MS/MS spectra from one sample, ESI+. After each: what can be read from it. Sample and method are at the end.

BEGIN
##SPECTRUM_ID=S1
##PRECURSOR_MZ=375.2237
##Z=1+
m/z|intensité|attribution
70.0653|119|C4H8N+
72.0810|1000|C4H10N+
84.0808|59|C5H10N+
86.0965|74|C5H12N+
120.0806|65|C8H10N+
130.0864|43|C6H12NO2+
166.0863|53|C9H12NO2+
181.0976|51|C9H13N2O2+ loss of C7H18N2O4
199.1068|60|C9H15N2O3+ loss of C7H16N2O3
231.1697|46|C11H23N2O3+ loss of C5H8N2O3
244.1291|117|C10H18N3O4+ loss of C6H13NO2
END
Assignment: Ion C16H31N4O6+, likely [M+H]+ of C16H30N4O6; structure open. Retention 131 s.

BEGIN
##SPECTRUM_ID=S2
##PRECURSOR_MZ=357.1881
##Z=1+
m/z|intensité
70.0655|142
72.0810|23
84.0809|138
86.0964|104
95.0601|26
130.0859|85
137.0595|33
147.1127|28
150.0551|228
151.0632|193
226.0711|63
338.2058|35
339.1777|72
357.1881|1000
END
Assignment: Neutral losses: H2O to 339.1777. Fragments with one fitting formula: 147.1127 C6H15N2O2+, 130.0859 C6H12NO2+, 95.0601 C5H7N2+, 86.0964 C5H12N+, 84.0809 C5H10N+, 72.0810 C4H10N+, 70.0655 C4H8N+. Possible markers: 86.0964 (leucine or isoleucine immonium), 84.0809 (lysine or pipecolate immonium), 70.0655 (proline immonium). Retention 127 s.

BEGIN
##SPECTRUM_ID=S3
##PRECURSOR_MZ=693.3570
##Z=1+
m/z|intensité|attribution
70.0655|209|C4H8N+
72.0810|371|C4H10N+
74.0602|256|C3H8NO+
110.0713|331|C5H8N3+
126.0547|46|C6H8NO2+
156.0769|1000|C6H10N3O2+
209.0924|186|C10H13N2O3+
213.1238|48|C10H17N2O3+
227.1020|192|C10H15N2O4+
235.1185|290|
253.1294|301|C11H17N4O3+
298.1761|44|C14H24N3O4+
350.1821|873|
578.4032|44|
END
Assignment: Ion C31H49N8O10+, likely [M+H]+ of C31H48N8O10; structure open. Retention 124 s.
Ranked candidates for C31H48N8O10 [M+H]+: CC(=O)NC(C(=O)NC(C(=O)NC(C(=O)N1CCCC1C(=O)N1CCCC1C(=O)NC(Cc1cnc[nH]1)C(=O)O)C(C)C)C(C)O)C(C)O (in silico) 0.19 | none of these 0.81

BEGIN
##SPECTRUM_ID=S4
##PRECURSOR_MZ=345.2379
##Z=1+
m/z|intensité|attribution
70.0655|166|C4H8N+
72.0810|206|C4H10N+
84.0808|1000|C5H10N+
85.0285|63|C4H5O2+
86.0964|215|C5H12N+
96.0807|63|C6H10N+
98.0964|765|C6H12N+
128.0706|284|C6H10NO2+
130.0864|195|C6H12NO2+
142.0862|834|C7H12NO2+
159.1128|856|C7H15N2O2+ loss of C10H18O3
187.1075|266|C8H15N2O3+ loss of C9H18O2
215.1029|65|C9H15N2O4+ loss of C8H18O
345.2382|551|C17H33N2O5+ (precursor)
END
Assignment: Tentative composition C17H33N2O5+. This spectrum alone may not be enough to confirm it. Retention 129 s.

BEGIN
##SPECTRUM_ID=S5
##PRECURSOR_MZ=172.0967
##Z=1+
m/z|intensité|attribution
69.0702|879|C5H9+ loss of C3H5NO3
70.0653|146|C4H8N+ loss of C4H6O3
72.0448|118|C3H6NO+ loss of C5H8O2
86.0965|707|C5H12N+ loss of C3H2O3
89.0709|158|
89.9396|117|
104.0342|1000|C3H6NO3+ loss of C5H8
112.0756|243|C6H10NO+ loss of C2H4O2
116.0343|245|C4H6NO3+ loss of C4H8
125.9608|228|
130.9665|332|
148.9771|708|
154.0863|203|C8H12NO2+ loss of H2O
172.0967|644|C8H14NO3+ (precursor)
END
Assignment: Ion C8H14NO3+, likely [M+H]+ of C8H13NO3; structure open. Retention 131 s.

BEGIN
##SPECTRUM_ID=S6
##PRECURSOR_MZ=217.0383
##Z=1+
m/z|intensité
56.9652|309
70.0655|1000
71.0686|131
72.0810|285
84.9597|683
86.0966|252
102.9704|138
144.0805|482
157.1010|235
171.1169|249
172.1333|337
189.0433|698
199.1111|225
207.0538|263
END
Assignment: Neutral losses: CO to 189.0433. Fragments with one fitting formula: 70.0655 C4H8N+. Possible markers: 70.0655 (proline immonium). Retention 121 s.

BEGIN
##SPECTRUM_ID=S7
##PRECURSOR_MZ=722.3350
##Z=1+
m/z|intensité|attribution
70.0654|311|C4H8N+
84.0810|295|C5H10N+
95.9709|34|
121.9076|35|
126.0544|48|C6H8NO2+
129.1021|1000|C6H13N2O+
189.0869|54|C7H13N2O4+
209.0929|54|C10H13N2O3+
226.1187|343|C10H16N3O3+
244.1291|235|C10H18N3O4+
263.1386|78|C14H19N2O3+
384.1479|47|
END
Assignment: Tentative composition C32H48N7O12+. Retention 126 s.

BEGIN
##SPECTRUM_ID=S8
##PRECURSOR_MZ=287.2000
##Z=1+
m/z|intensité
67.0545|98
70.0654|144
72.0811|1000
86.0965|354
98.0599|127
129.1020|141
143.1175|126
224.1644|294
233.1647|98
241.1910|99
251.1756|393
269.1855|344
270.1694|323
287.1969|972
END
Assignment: Fragments with one fitting formula: 86.0965 C5H12N+, 72.0811 C4H10N+, 70.0654 C4H8N+, 67.0545 C5H7+. Possible markers: 86.0965 (leucine or isoleucine immonium). Retention 131 s.

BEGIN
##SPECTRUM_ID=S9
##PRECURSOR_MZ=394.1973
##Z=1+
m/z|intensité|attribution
70.0655|211|C4H8N+
72.0812|84|C4H10N+
84.0809|75|C5H10N+
86.0965|998|C5H12N+
101.0057|31|
120.0807|1000|C8H10N+
121.0842|33|
233.1651|405|C14H21N2O+ loss of C5H7NO5
261.1601|104|C15H21N2O2+ loss of C4H7NO4
281.1131|175|C13H17N2O5+ loss of C6H11NO
394.1965|76|C19H28N3O6+ (precursor)
END
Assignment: [M+H]+ of C19H27N3O6; a weak lead is Ile-Phe-Asp, CCC(C)C(N)C(=O)NC(Cc1ccccc1)C(=O)NC(CC(=O)O)C(=O)O or something close to it. Retention 133 s.
Ranked candidates for C19H27N3O6 [M+H]+: Ile-Phe-Asp, CCC(C)C(N)C(=O)NC(Cc1ccccc1)C(=O)NC(CC(=O)O)C(=O)O 0.51 | Leu-Phe-Asp, CC(C)CC(N)C(=O)NC(Cc1ccccc1)C(=O)NC(CC(=O)O)C(=O)O 0.09 | none of these 0.40

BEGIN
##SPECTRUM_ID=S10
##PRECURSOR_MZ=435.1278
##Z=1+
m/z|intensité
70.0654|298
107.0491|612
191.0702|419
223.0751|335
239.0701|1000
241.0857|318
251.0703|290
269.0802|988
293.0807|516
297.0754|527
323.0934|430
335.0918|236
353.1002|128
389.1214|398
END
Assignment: Fragments with one fitting formula: 107.0491 C7H7O+, 70.0654 C4H8N+. Possible markers: 70.0654 (proline immonium). Retention 122 s.

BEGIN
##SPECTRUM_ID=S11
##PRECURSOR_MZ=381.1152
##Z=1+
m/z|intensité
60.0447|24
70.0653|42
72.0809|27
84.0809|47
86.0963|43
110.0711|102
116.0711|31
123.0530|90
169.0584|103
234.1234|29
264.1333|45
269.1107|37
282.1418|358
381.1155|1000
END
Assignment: Fragments with one fitting formula: 116.0711 C5H10NO2+, 110.0711 C5H8N3+, 86.0963 C5H12N+, 84.0809 C5H10N+, 72.0809 C4H10N+, 70.0653 C4H8N+, 60.0447 C2H6NO+. Possible markers: 110.0711 (histidine immonium). Retention 123 s.

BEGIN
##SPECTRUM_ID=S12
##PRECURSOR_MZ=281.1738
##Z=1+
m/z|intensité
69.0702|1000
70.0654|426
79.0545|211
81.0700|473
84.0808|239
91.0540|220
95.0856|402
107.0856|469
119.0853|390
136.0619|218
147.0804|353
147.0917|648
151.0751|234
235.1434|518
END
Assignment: Fragments with one fitting formula: 147.0917 C9H11N2+, 136.0619 C5H6N5+, 119.0853 C9H11+, 107.0856 C8H11+, 95.0856 C7H11+, 91.0540 C7H7+, 84.0808 C5H10N+, 81.0700 C6H9+, 79.0545 C6H7+, 70.0654 C4H8N+, 69.0702 C5H9+. Possible markers: 136.0619 (protonated adenine), 91.0540 (benzyl or tropylium), 84.0808 (lysine or pipecolate immonium). Retention 127 s.

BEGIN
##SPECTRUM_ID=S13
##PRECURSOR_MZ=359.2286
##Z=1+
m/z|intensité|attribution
70.0653|314|C4H8N+
72.0810|834|C4H10N+
84.0443|405|C4H6NO+
86.0965|906|C5H12N+
118.0862|930|C5H12NO2+
129.0660|252|C5H9N2O2+
132.1017|322|C6H14NO2+
183.1129|342|C9H15N2O2+ loss of C7H16N2O3
196.1442|1000|C10H18N3O+ loss of C6H13NO4
197.1285|698|C10H17N2O2+ loss of C6H14N2O3
201.1228|240|C9H17N2O3+ loss of C7H14N2O2
214.1551|342|C10H20N3O2+ loss of C6H11NO3
224.1397|366|C11H18N3O2+ loss of C5H13NO3
341.2186|389|C16H29N4O4+ loss of H2O
END
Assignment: Ion C16H31N4O5+, likely [M+H]+ of C16H30N4O5; structure open. A better scan would help confirm this. Retention 123 s.
Ranked candidates for C16H30N4O5 [M+H]+: Gln-Val-Leu, CC(C)CC(NC(=O)C(NC(=O)C(N)CCC(N)=O)C(C)C)C(=O)O 0.14 | Gln-Val-Ile, CCC(C)C(NC(=O)C(NC(=O)C(N)CCC(N)=O)C(C)C)C(=O)O 0.08 | Gln-Leu-Val, CC(C)CC(NC(=O)C(N)CCC(N)=O)C(=O)NC(C(=O)O)C(C)C 0.04 | none of these 0.74

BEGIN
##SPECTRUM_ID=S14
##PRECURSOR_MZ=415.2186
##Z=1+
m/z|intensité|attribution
70.0654|1000|C4H8N+
72.0811|229|C4H10N+
84.0808|131|C5H10N+
86.0964|288|C5H12N+
104.1068|124|C5H14NO+
116.0706|119|C5H10NO2+
127.0866|552|C6H11N2O+
143.1181|137|C7H15N2O+
155.0813|376|C7H11N2O2+
166.0860|376|C9H12NO2+
184.0733|147|C9H12O4+•
194.0812|348|C10H12NO3+
230.0486|188|
284.1238|137|C12H18N3O5+ loss of C6H13NO2
END
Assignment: Tentative composition C18H31N4O7+. Retention 131 s.

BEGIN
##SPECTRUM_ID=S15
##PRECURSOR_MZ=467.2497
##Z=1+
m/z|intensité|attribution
70.0654|63|C4H8N+
84.0809|76|C5H10N+
86.0964|66|C5H12N+
110.0712|42|C5H8N3+
138.0548|39|C7H8NO2+
191.1176|66|C11H15N2O+
201.1232|22|C9H17N2O3+
296.1615|29|
318.2176|88|C18H28N3O2+ loss of C4H7NO5
362.2072|178|C19H28N3O4+ loss of C3H7NO3
380.2196|25|
423.2592|29|C21H35N4O5+ loss of CO2
425.2393|69|C20H33N4O6+ loss of C2H2O
467.2502|1000|C22H35N4O7+ (precursor)
END
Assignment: Ion C22H35N4O7+, likely [M+H]+ of C22H34N4O7; structure open. Class: Carboxylic acids and derivatives. Retention 134 s.
Ranked candidates for C22H34N4O7 [M+H]+: CC(=O)NC(CCCCN=c1ccn(CCCCC(NC(C)=O)C(=O)O)c(C)c1O)C(=O)O 0.13 | none of these 0.87

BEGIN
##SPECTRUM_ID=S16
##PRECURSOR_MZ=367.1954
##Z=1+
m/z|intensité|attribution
70.0653|90|C4H8N+
72.0809|72|C4H10N+
84.0806|53|C5H10N+
114.1025|53|C5H12N3+
138.0546|98|C7H8NO2+
147.0915|61|C9H11N2+
155.0427|354|C4H8N2NaO3+
254.1110|414|C9H17N3NaO4+ loss of C6H11NO
268.1267|359|C10H19N3NaO4+ loss of C5H9NO
281.1492|283|C14H21N2O4+ loss of CH7N2NaO
290.1388|81|
332.1581|50|
350.1320|49|
367.1957|1000|C15H28N4NaO5+ (precursor)
END
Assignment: Tentative composition C15H28N4NaO5+. A better scan would help confirm this. Retention 125 s.

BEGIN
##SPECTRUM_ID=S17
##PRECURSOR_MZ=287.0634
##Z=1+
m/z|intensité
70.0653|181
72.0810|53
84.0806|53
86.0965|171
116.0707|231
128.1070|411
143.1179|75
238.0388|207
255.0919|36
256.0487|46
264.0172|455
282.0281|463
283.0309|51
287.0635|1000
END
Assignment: Fragments with one fitting formula: 116.0707 C5H10NO2+, 86.0965 C5H12N+, 84.0806 C5H10N+, 72.0810 C4H10N+, 70.0653 C4H8N+. Possible markers: 86.0965 (leucine or isoleucine immonium), 70.0653 (proline immonium). Retention 121 s.

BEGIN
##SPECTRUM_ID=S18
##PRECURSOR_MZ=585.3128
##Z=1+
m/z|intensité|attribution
70.0654|664|C4H8N+
98.0599|526|C5H8NO+
116.0705|247|C5H10NO2+
126.0548|405|C6H8NO2+
129.1019|273|C6H13N2O+
164.1068|236|C10H14NO+
194.1173|569|C11H16NO2+
212.1284|497|C11H18NO3+
213.1236|1000|C10H17N2O3+
230.1385|916|C11H20NO4+
261.1595|430|C15H21N2O2+
291.1704|489|C16H23N2O3+
309.1805|688|C16H25N2O4+
310.1756|618|C15H24N3O4+
END
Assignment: Ion C27H45N4O10+, likely [M+H]+ of C27H44N4O10; structure open. Retention 121 s.
Ranked candidates for C27H44N4O10 [M+H]+: CC(C)CC(NCC(=O)C(O)C(O)C(O)CO)C(=O)N1CCCC1C(=O)N1CCCC1C(=O)N1CCCC1C(=O)O (in silico) 0.11 | CCC(C)C(NCC(=O)C(O)C(O)C(O)CO)C(=O)N1CCCC1C(=O)N1CCCC1C(=O)N1CCCC1C(=O)O (in silico) 0.03 | none of these 0.86

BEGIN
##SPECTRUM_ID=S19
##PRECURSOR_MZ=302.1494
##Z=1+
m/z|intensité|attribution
70.0654|1000|C4H8N+
188.0704|110|C11H10NO2+ loss of C5H10N2O
205.0972|91|C11H13N2O2+ loss of C5H7NO
302.1500|192|C16H20N3O3+ (precursor)
END
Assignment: [M+H]+ of C16H19N3O3; a weak lead is prolyltryptophan, O=C(O)C(Cc1c[nH]c2ccccc12)NC(=O)C1CCCN1 or something close to it. Retention 125 s.
Ranked candidates for C16H19N3O3 [M+H]+: prolyltryptophan, O=C(O)C(Cc1c[nH]c2ccccc12)NC(=O)C1CCCN1 0.65 | none of these 0.35

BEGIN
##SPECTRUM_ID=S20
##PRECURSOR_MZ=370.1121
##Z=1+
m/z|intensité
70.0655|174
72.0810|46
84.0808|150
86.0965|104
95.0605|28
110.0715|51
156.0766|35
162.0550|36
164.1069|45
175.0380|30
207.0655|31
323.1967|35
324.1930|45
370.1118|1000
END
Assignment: Fragments with one fitting formula: 164.1069 C10H14NO+, 156.0766 C6H10N3O2+, 110.0715 C5H8N3+, 95.0605 C5H7N2+, 86.0965 C5H12N+, 84.0808 C5H10N+, 72.0810 C4H10N+, 70.0655 C4H8N+. Possible markers: 110.0715 (histidine immonium), 86.0965 (leucine or isoleucine immonium), 84.0808 (lysine or pipecolate immonium). Retention 133 s.

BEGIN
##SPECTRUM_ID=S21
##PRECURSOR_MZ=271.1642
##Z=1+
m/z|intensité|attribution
70.0654|231|C4H8N+
72.0809|46|C4H10N+ loss of C9H13NO4
84.0807|138|C5H10N+ loss of C8H13NO4
86.0965|128|C5H12N+ loss of C8H11NO4
94.0654|32|C6H8N+ loss of C7H15NO4
110.0713|85|
116.0706|98|C5H10NO2+ loss of C8H13NO2
120.0440|40|C7H6NO+ loss of C6H17NO3
132.0445|115|C8H6NO+ loss of C5H17NO3
133.0318|33|
136.0757|44|C8H10NO+ loss of C5H13NO3
150.0544|35|
218.0816|83|
271.1652|1000|C13H23N2O4+ (precursor)
END
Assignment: Tentative composition C13H23N2O4+. Retention 130 s.

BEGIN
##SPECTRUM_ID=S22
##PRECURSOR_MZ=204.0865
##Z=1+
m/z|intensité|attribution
70.0654|127|C4H8N+ loss of C4H6O5
84.0445|688|C4H6NO+ loss of C4H8O4
96.0443|164|C5H6NO+ loss of C3H8O4
98.0599|170|C5H8NO+ loss of C3H6O4
126.0549|1000|C6H8NO2+ loss of C2H6O3
129.1382|115|
138.0550|967|C7H8NO2+ loss of CH6O3
144.0655|455|C6H10NO3+ loss of C2H4O2
157.0760|215|
158.1539|139|
159.0916|141|
159.1169|75|
162.0549|232|
204.0859|127|C8H14NO5+ (precursor)
END
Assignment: Likely N-acetylglucosamine, CC(=O)NC1C(O)OC(CO)C(O)C1O or a close isomer (C8H15NO6, [M+H-H2O]+). Retention 123 s.
Ranked candidates for C8H15NO6 [M+H-H2O]+: N-acetylglucosamine, CC(=O)NC1C(O)OC(CO)C(O)C1O 0.44 | N-Acetyl-D-Mannosamine, CC(=O)NC(C=O)C(O)C(O)C(O)CO 0.05 | none of these 0.51

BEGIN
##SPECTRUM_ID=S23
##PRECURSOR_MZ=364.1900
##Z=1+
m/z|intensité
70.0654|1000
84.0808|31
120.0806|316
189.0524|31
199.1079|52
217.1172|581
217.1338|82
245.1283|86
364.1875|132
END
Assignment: Fragments with one fitting formula: 120.0806 C8H10N+, 70.0654 C4H8N+. Possible markers: 120.0806 (phenylalanine immonium), 70.0654 (proline immonium). Retention 123 s.

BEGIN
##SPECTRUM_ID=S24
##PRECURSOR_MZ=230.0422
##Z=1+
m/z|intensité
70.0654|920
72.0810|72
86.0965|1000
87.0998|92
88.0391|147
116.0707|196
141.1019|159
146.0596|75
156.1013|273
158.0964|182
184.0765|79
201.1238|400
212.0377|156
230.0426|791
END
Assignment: Tentative composition C10H9NNaO4+. This ion alone may not settle the call. Much of the strong signal is not assigned to this ion. Retention 125 s.

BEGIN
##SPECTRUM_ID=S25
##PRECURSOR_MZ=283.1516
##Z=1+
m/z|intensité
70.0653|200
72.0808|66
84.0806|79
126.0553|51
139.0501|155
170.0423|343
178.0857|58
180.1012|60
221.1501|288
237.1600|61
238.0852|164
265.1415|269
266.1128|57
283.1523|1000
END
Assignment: Neutral losses: H2O to 265.1415. Fragments with one fitting formula: 84.0806 C5H10N+, 72.0808 C4H10N+, 70.0653 C4H8N+. Possible markers: 84.0806 (lysine or pipecolate immonium), 70.0653 (proline immonium). Retention 123 s.

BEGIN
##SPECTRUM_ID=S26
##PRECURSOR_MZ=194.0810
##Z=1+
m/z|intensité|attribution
58.0656|288|C3H8N+ loss of C7H4O3
76.0395|598|C2H6NO2+ loss of C8H6O
91.0542|1000|C7H7+ benzyl/tropylium
92.0575|31|
107.0491|54|C7H7O+ loss of C3H5NO2
111.0436|33|
125.0598|73|C7H9O2+ loss of C3H3NO
133.1009|63|
135.0439|924|C8H7O2+ loss of C2H5NO
136.0473|35|
153.0545|194|C8H9O3+ loss of C2H3N
194.0809|39|C10H12NO3+ (precursor)
END
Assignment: [M+H]+ of C10H11NO3, probably Phenylacetylglycine, O=C(O)CNC(=O)Cc1ccccc1. Retention 124 s.
Ranked candidates for C10H11NO3 [M+H]+: Phenylacetylglycine, O=C(O)CNC(=O)Cc1ccccc1 0.90 | none of these 0.10

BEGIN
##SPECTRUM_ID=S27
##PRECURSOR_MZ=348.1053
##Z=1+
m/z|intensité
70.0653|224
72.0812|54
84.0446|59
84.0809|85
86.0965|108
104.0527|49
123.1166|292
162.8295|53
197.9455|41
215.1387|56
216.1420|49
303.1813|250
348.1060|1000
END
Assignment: Fragments with one fitting formula: 123.1166 C9H15+, 86.0965 C5H12N+, 84.0809 C5H10N+, 84.0446 C4H6NO+, 72.0812 C4H10N+, 70.0653 C4H8N+. Possible markers: 86.0965 (leucine or isoleucine immonium), 84.0809 (lysine or pipecolate immonium), 84.0446 (glutamate or glutamine fragment). Retention 123 s.

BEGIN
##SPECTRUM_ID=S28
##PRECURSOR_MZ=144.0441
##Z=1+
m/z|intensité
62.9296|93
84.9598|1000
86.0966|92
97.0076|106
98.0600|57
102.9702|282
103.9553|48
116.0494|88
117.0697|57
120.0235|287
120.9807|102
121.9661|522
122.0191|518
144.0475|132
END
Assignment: Tentative composition C9H6NO+. This ion alone may not settle the call. Much of the strong signal is not assigned to this ion. Retention 124 s.

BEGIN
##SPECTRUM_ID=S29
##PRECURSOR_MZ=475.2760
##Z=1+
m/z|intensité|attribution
70.0654|297|C4H8N+
72.0810|203|C4H10N+
84.0807|60|C5H10N+
86.0964|1000|C5H12N+
120.0656|179|C4H10NO3+
173.0922|54|C7H13N2O3+
199.1802|453|C11H23N2O+
201.1225|52|C9H17N2O3+
213.0867|214|C9H13N2O4+
215.1393|52|C10H19N2O3+
227.1750|224|C12H23N2O2+
231.0975|464|C9H15N2O5+
249.1083|69|C9H17N2O6+
356.2220|52|
END
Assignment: [M+H]+ of C21H38N4O8; a weak lead is CCC(C)C(N)C(=O)NC(CC(C)C)C(=O)NC(C(=O)NC(CCC(=O)O)C(=O)O)C(C)O or something close to it. Retention 124 s.

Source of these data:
Sample origin: Homo sapiens
Mass spectrometer: Q Exactive
Preparation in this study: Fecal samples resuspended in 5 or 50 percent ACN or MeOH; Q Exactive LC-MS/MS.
Material: feces
Extract: 5% acetonitrile
Title: Fecal characterization test dataset
Keywords: feces
MassIVE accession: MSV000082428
